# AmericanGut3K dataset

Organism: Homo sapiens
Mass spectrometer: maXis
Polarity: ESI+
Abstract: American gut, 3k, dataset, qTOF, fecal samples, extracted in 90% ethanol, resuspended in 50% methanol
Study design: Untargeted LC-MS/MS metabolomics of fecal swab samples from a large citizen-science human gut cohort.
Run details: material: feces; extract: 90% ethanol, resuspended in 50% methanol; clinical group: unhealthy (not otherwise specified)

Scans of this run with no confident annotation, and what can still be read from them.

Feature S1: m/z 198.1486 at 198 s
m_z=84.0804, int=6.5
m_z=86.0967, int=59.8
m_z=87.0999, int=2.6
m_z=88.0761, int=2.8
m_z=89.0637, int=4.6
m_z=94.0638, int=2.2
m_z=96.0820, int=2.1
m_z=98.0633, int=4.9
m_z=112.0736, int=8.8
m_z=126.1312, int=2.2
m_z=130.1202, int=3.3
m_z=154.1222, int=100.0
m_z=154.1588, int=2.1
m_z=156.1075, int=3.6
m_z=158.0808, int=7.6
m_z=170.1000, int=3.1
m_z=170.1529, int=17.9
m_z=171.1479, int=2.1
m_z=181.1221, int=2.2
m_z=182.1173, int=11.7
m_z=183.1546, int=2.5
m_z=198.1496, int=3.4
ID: C11H20NO2+; most likely C11H19NO2 as [M+H]+. No structure assigned. (p = 0.84).
Fragment ions: 198.1496: C11H20NO2+ (precursor) | 182.1173: C10H16NO2+ loss of CH4 | 170.1529: C10H20NO+ loss of CO | 154.1222: C9H16NO+ loss of C2H4O | 86.0967: C5H12N+ loss of C6H8O2 | 84.0804: C5H10N+ loss of C6H10O2

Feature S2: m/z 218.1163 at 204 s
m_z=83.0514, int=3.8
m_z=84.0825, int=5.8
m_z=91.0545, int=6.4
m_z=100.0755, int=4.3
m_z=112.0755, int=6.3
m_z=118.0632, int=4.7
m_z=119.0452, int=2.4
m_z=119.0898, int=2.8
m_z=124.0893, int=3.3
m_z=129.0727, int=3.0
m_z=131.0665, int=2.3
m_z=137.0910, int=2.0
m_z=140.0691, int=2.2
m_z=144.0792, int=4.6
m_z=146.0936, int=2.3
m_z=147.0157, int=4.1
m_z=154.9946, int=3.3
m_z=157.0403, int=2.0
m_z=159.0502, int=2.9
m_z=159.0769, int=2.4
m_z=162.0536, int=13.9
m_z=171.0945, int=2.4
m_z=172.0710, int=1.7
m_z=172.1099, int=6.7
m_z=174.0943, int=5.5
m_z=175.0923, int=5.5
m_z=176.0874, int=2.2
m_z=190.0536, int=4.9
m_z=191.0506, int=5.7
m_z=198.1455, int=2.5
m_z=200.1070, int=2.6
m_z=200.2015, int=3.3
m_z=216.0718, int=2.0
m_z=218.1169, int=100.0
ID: Best ion formula, uncertain: C13H16NO2+.

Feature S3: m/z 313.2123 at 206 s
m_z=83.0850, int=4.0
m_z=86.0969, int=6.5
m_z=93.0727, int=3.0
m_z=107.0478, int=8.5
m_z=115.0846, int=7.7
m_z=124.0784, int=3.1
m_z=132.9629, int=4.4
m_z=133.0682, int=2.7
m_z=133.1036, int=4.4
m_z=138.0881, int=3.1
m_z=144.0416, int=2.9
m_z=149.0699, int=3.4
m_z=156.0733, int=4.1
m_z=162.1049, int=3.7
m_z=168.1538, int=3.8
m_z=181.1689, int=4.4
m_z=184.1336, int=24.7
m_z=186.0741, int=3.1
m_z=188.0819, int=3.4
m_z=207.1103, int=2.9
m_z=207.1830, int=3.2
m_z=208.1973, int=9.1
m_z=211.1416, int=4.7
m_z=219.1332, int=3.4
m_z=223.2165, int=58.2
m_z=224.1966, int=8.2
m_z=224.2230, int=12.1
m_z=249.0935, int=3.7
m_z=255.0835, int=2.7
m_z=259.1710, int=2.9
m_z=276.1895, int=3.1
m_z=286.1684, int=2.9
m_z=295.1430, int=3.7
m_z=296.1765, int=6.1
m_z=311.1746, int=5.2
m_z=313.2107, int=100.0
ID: Best ion formula, uncertain: C16H29N2O4+. (p = 0.57).
Fragment ions: 313.2107: C16H29N2O4+ (precursor) | 223.2165: C14H27N2+ loss of C2H2O4 | 219.1332: C9H19N2O4+ loss of C7H10 | 184.1336: C10H18NO2+ loss of C6H11NO2 | 181.1689: C11H21N2+ loss of C5H8O4 | 149.0699: C8H9N2O+ loss of C8H20O3 | 86.0969: C5H12N+ | 83.0850: C6H11+

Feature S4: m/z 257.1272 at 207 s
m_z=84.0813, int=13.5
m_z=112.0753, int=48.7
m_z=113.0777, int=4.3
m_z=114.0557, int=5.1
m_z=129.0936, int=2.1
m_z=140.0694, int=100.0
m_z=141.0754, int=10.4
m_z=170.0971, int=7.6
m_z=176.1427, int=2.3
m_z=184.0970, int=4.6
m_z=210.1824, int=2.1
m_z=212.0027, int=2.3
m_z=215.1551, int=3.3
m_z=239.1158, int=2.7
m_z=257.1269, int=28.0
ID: Formula candidates: C15H17N2O2+ 0.71. Top candidate: [M+H]+ of C15H16N2O2. Under C15H17N2O2+: fragments: 140.0694 C7H10NO2+, 112.0753 C6H10NO+, 84.0813 C5H10N+. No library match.

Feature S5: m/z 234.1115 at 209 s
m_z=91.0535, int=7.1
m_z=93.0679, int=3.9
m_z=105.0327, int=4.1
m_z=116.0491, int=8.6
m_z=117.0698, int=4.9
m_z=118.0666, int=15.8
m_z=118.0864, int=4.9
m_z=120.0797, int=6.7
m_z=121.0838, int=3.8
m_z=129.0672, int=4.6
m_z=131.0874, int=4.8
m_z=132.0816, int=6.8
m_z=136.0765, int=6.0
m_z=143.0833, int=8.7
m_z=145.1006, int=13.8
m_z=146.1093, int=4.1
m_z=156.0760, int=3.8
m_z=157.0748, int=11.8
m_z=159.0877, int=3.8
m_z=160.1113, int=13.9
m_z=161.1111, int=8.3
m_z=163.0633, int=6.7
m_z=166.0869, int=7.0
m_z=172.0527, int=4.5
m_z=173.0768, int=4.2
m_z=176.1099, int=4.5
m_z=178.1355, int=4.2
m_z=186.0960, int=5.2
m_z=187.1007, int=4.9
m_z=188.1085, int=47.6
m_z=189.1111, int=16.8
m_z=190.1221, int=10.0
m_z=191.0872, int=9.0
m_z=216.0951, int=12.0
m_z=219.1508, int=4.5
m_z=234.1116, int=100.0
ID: The ion is C13H16NO3+. A better scan would help confirm this.

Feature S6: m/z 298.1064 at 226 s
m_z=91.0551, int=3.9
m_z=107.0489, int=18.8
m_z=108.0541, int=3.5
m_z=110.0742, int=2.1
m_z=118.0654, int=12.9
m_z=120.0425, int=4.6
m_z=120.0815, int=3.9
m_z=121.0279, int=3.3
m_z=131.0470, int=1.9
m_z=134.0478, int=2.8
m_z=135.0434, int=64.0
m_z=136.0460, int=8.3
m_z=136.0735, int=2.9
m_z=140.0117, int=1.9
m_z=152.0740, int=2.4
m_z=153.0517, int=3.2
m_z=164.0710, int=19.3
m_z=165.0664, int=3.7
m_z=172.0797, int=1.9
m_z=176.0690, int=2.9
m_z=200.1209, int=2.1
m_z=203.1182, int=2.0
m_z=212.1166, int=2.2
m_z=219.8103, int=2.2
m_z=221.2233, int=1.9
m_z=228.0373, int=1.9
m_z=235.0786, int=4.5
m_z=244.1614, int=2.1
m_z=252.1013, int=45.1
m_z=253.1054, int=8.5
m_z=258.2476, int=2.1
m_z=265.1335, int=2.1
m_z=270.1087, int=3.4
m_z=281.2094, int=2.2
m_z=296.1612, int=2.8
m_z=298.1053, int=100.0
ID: C17H16NO4+; most likely C17H15NO4 as [M+H]+. No structure assigned. (p = 0.74).
Fragment ions: 298.1053: C17H16NO4+ (precursor) | 252.1013: C16H14NO2+ loss of CH2O2 | 164.0710: C9H10NO2+ loss of C8H6O2 | 135.0434: C8H7O2+ loss of C9H9NO2 | 121.0279: C7H5O2+ loss of C10H11NO2 | 118.0654: C8H8N+ loss of C9H8O4 | 107.0489: C7H7O+ loss of C10H9NO3

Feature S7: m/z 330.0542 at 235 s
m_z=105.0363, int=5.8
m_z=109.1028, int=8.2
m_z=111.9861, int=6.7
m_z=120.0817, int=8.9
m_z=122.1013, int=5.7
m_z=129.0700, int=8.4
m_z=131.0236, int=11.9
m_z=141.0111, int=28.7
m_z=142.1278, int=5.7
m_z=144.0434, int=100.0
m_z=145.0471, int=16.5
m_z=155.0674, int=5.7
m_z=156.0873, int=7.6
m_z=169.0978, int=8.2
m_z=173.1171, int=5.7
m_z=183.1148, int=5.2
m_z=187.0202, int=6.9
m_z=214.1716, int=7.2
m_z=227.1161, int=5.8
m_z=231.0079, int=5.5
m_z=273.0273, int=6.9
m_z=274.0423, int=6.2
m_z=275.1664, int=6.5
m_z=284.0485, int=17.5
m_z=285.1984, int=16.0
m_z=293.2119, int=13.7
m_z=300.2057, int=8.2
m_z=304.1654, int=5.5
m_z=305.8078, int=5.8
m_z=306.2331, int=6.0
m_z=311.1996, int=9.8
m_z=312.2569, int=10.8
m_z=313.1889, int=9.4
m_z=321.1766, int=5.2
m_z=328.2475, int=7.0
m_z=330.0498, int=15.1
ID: C15H12N3O4S+; most likely C15H11N3O4S as [M+H]+. No structure assigned. (p = 0.83).
Candidates for C15H11N3O4S [M+H]+, with the chance of each: Indolokine A3, O=C(O)CNC(=O)c1csc(C(=O)c2c[nH]c3ccccc23)n1: 48% | COC(=O)C=C1SC(=NN=Cc2ccc3ccoc3c2)NC1=O: 8% | something else: 44%
Fragment ions: 330.0498: C15H12N3O4S+ (precursor) | 284.0485: C14H10N3O2S+ loss of CH2O2 | 187.0202: C11H7OS+ loss of C4H5N3O3 | 144.0434: C9H6NO+ loss of C6H6N2O3S | 141.0111: C5H5N2OS+ loss of C10H7NO3 | 129.0700: C10H9+

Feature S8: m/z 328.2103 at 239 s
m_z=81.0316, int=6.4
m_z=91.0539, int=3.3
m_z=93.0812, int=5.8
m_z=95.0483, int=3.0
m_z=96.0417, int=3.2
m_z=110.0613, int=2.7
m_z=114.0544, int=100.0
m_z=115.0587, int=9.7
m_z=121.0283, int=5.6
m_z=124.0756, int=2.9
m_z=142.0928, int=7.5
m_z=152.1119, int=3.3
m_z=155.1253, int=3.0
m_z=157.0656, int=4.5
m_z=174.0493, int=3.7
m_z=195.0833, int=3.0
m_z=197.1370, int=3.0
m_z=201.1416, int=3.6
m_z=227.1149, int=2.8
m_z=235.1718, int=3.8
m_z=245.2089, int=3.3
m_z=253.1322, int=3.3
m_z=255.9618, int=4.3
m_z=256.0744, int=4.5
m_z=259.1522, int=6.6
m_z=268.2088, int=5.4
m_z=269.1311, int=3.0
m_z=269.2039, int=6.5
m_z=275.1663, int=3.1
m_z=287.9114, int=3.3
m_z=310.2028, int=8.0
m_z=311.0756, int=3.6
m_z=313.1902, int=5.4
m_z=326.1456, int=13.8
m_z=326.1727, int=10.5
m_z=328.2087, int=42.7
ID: Best ion formula, uncertain: C17H30NO5+. A better scan would help confirm this. (p = 0.84).
Fragment ions: 328.2087: C17H30NO5+ (precursor) | 259.1522: C13H23O5+ loss of C4H7N | 121.0283: C7H5O2+ | 114.0544: C5H8NO2+
